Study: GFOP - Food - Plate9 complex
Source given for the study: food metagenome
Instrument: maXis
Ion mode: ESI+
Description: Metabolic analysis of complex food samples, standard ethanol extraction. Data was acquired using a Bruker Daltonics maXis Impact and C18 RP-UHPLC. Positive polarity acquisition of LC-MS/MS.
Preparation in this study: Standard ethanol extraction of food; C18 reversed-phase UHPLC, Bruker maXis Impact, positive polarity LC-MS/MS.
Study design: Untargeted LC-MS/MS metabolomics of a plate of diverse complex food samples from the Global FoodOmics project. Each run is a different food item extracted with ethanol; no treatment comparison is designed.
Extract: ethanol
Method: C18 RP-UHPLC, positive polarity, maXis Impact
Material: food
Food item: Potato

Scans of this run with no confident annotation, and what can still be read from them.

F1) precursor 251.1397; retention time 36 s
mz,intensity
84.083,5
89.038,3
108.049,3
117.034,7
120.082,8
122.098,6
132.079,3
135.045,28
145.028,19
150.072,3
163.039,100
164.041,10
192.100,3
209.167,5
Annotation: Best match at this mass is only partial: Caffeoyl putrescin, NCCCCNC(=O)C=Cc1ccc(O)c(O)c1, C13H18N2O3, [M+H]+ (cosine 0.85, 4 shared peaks). Ranked ion formulas (unconfirmed): C13H19N2O3+ (score 0.42, explains 45%).

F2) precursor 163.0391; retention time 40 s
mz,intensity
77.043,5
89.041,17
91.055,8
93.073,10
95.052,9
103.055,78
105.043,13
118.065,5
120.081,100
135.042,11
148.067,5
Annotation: By mass alone: 103.055 C8H7+, 91.055 C7H7+.

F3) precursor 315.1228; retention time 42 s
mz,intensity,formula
105.034,32,C7H5O+
136.061,9,
149.061,100,C9H9O2+
150.061,9,
163.121,5,
180.091,6,
181.093,12,
Annotation: Likely Diethylene glycol dibenzoate, O=C(OCCOCCOC(=O)c1ccccc1)c1ccccc1 or a close isomer (C18H18O5, [M+H]+).
Candidates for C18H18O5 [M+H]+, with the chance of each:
Diethylene glycol dibenzoate, O=C(OCCOCCOC(=O)c1ccccc1)c1ccccc1: 0.41
not listed: 0.59

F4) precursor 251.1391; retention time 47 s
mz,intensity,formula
117.034,8,C8H5O+
135.044,30,C8H7O2+ (piece *C=Cc1ccc(O)c(O)c1)
145.029,17,
163.039,100,C9H7O3+ caffeoyl acylium
164.042,8,
Annotation: [M+H]+ of C13H18N2O3, probably Caffeoyl putrescin, NCCCCNC(=O)C=Cc1ccc(O)c(O)c1. Likely class: Cinnamic acids and derivatives.
Candidates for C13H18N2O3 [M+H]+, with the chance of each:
Caffeoyl putrescin, NCCCCNC(=O)C=Cc1ccc(O)c(O)c1: 0.88
not listed: 0.12

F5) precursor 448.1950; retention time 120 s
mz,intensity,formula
134.060,5,C8H8NO+
163.038,4,
168.085,4,
216.110,3,
259.119,100,
260.122,21,
277.130,5,C13H17N4O3+
284.114,12,C13H18NO6+
301.140,16,C13H21N2O6+
302.126,35,C14H16N5O3+
303.129,11,
406.171,25,
407.174,7,
448.193,33,precursor
Annotation: [M+H]+ of C19H25N7O6; best candidate, uncertain: NC1=NC2NCC(CNc3ccc(C(=O)NC(CCC(=O)O)C(=O)O)cc3)NC2C(=O)N1. Likely class: Carboxylic acids and derivatives.
Candidates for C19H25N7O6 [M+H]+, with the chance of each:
NC1=NC2NCC(CNc3ccc(C(=O)NC(CCC(=O)O)C(=O)O)cc3)NC2C(=O)N1: 0.57
not listed: 0.43

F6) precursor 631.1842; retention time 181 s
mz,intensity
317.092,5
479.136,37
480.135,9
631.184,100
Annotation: Ion formula C25H36NaO17+; adduct and structure open. A better scan would help confirm this.

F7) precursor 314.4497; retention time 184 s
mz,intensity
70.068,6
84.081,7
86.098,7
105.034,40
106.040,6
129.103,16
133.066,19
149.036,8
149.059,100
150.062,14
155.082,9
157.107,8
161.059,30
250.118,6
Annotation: By mass alone: 84.081 C5H10N+.

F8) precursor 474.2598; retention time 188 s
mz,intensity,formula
123.046,9,
165.055,12,C9H9O3+ (piece *C(=O)CCc1ccc(O)c(O)c1)
222.113,100,C12H16NO3+ (piece *CCCNC(=O)CCc1ccc(O)c(O)c1)
223.115,15,
236.130,12,C13H18NO3+ (piece *CCCCNC(=O)CCc1ccc(O)c(O)c1)
293.180,4,
341.127,4,
474.260,56,precursor
Annotation: [M+H]+ of C25H35N3O6, probably Di-dihydrocaffeoyl spermidine, O=C(CCc1ccc(O)c(O)c1)NCCCCNCCCNC(=O)CCc1ccc(O)c(O)c1. Likely class: Phenols.
Candidates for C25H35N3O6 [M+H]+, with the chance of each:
Di-dihydrocaffeoyl spermidine, O=C(CCc1ccc(O)c(O)c1)NCCCCNCCCNC(=O)CCc1ccc(O)c(O)c1: 0.79
NCCCCN(CCCNC(=O)CCc1ccc(O)c(O)c1)C(=O)CCc1ccc(O)c(O)c1: 0.06
NCCCNCCCCN(C(=O)CCc1ccc(O)c(O)c1)C(=O)CCc1ccc(O)c(O)c1: 0.03
NCCCN(CCCCNC(=O)CCc1ccc(O)c(O)c1)C(=O)CCc1ccc(O)c(O)c1: 0.03
not listed: 0.09

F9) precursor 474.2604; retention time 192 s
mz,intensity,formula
123.043,10,C5H5N3O+•
165.054,10,C9H9O3+ (piece *C(=O)CCc1ccc(O)c(O)c1)
222.113,100,C12H16NO3+ (piece *CCCNC(=O)CCc1ccc(O)c(O)c1)
223.115,12,
236.130,6,
263.097,6,
281.105,5,
305.105,5,
323.115,8,
341.119,4,
457.237,3,
474.260,53,precursor
Annotation: [M+H]+ of C25H35N3O6, probably Di-dihydrocaffeoyl spermidine, O=C(CCc1ccc(O)c(O)c1)NCCCCNCCCNC(=O)CCc1ccc(O)c(O)c1. Likely class: Phenols.
Candidates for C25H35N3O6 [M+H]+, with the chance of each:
Di-dihydrocaffeoyl spermidine, O=C(CCc1ccc(O)c(O)c1)NCCCCNCCCNC(=O)CCc1ccc(O)c(O)c1: 0.78
NCCCCN(CCCNC(=O)CCc1ccc(O)c(O)c1)C(=O)CCc1ccc(O)c(O)c1: 0.06
NCCCNCCCCN(C(=O)CCc1ccc(O)c(O)c1)C(=O)CCc1ccc(O)c(O)c1: 0.03
NCCCN(CCCCNC(=O)CCc1ccc(O)c(O)c1)C(=O)CCc1ccc(O)c(O)c1: 0.03
not listed: 0.10

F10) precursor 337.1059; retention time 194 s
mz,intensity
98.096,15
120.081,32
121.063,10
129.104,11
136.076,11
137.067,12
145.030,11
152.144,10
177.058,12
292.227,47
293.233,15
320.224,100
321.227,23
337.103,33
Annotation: By mass alone: 152.144 C10H18N+, 120.081 C8H10N+.

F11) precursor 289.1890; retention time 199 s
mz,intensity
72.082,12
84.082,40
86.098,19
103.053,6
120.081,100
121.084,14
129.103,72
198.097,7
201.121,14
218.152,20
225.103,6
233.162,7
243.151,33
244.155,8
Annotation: By mass alone: 129.103 C6H13N2O+, 120.081 C8H10N+, 84.082 C5H10N+.

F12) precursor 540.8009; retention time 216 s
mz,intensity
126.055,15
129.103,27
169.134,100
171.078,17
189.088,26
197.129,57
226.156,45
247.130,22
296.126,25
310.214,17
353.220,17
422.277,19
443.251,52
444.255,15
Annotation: By mass alone: 129.103 C6H13N2O+.

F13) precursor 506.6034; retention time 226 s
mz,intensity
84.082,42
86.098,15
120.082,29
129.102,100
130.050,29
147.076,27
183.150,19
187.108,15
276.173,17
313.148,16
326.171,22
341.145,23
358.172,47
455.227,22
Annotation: By mass alone: 147.076 C5H11N2O3+, 130.050 C5H8NO3+, 120.082 C8H10N+.

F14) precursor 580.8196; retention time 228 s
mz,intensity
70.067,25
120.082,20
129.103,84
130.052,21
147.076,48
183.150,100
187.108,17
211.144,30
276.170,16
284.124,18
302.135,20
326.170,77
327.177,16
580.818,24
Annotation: By mass alone: 147.076 C5H11N2O3+, 129.103 C6H13N2O+.

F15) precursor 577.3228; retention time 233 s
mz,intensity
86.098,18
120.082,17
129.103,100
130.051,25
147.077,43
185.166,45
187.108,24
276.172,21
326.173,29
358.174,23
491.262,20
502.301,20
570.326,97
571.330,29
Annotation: By mass alone: 147.077 C5H11N2O3+, 130.051 C5H8NO3+, 129.103 C6H13N2O+, 120.082 C8H10N+.
